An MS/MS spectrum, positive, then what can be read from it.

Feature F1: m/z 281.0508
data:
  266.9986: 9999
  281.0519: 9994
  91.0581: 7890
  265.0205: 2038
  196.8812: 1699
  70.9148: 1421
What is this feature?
Reads as siloxane background ion. Confidence 0.95. Retention 83 s.

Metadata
Sample origin: Homo sapiens
MS platform: Thermo Scientific Q Exactive Orbitrap
This injection: material: cerebrospinal fluid; method: lipidomics positive mode; time: 1 month after transplantation; clinical group: secondary progressive multiple sclerosis; treatment: intracerebroventricular transplantation of allogeneic neural stem cells; time group: FU1
Study: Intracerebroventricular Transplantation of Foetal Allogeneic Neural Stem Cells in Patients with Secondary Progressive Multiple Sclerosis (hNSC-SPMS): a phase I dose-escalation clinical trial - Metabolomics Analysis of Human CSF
